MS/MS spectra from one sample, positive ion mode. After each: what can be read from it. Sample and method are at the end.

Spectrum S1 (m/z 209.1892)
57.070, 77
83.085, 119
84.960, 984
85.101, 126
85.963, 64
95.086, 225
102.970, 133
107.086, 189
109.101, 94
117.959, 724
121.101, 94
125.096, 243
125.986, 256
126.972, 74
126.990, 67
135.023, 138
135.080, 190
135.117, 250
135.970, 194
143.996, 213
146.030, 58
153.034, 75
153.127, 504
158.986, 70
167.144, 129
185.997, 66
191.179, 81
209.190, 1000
Best ion formula, uncertain: C14H25O+. RT 6.3 min.

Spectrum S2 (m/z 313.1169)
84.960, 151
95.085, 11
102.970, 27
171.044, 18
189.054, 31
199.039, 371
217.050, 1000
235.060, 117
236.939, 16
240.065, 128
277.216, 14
Tentative formulas, best first: C17H17N2O4+ (68% of fragment height). Top candidate: [M+H]+ of C17H16N2O4. Under C17H17N2O4+: assigned ions: 240.065 C14H10NO3+, 217.050 C12H9O4+, 199.039 C12H7O3+. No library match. RT 6.3 min.

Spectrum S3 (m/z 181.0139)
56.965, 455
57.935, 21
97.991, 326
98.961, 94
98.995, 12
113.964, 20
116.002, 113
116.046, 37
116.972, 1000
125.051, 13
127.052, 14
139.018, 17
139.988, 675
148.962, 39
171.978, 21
Reads as inorganic or metal-containing ion. Confidence 0.80. RT 6.3 min.

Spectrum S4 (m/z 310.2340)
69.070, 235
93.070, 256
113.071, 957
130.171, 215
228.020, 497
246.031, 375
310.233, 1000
The ion is C16H33NNaO3+. Another ion of the same compound would help confirm this. RT 6.3 min.

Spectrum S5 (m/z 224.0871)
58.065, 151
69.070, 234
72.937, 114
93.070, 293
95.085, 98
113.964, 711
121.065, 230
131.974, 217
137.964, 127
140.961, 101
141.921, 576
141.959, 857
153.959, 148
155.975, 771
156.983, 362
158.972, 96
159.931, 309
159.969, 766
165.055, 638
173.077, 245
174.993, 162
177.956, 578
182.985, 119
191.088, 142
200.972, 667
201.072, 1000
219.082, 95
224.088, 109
Small ions: 121.065 C8H9O+, 95.085 C7H11+, 93.070 C7H9+, 69.070 C5H9+, 58.065 C3H8N+. Formula: undetermined. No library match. RT 6.3 min.

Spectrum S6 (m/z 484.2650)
55.055, 13
57.034, 20
57.070, 95 [C4H9+]
69.070, 100 [C5H9+]
71.086, 38
81.070, 77 [C6H9+]
83.086, 68 [C6H11+]
85.101, 40 [C6H13+]
95.086, 108 [C7H11+]
97.101, 75 [C7H13+]
109.101, 38
111.117, 33
123.117, 65 [C9H15+]
125.133, 17
137.133, 22
138.147, 15
167.980, 18
184.073, 143 [C5H15NO4P+]
185.077, 23
243.233, 65 [C15H31O2+]
299.258, 1000 [C18H35O3+]
312.253, 22
393.285, 17
423.185, 25
436.336, 17
Tentatively the lipid LPS 15:0 (C21H42NO9P, [M+H]+). Confidence 0.65. RT 6.3 min.

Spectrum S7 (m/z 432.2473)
83.988, 19
119.086, 140 [C9H11+]
120.966, 63
135.081, 35
145.998, 83 [C2H6NNaO3P+]
176.993, 603 [C3H7NaO5P+]
195.003, 96 [C3H9NaO6P+]
309.240, 34
371.195, 127 [C17H33NaO5P+]
389.206, 1000 [C17H35NaO6P+]
Likely the lipid LPE O-14:1 (C19H40NO6P, [M+Na]+). Confidence 0.85. RT 6.4 min.

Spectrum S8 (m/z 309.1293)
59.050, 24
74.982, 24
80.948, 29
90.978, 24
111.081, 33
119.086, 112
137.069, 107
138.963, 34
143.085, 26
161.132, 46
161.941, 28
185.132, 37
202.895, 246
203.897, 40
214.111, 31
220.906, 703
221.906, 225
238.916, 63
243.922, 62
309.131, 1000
Small ions: 119.086 C9H11+. Formula: undetermined. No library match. RT 6.4 min.

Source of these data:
Sample origin: Elephas maximus
Instrument: Q Exactive
Extract: 50% methanol
Method: LC-MS/MS, Q Exactive, DDA
Material: feces
Dataset: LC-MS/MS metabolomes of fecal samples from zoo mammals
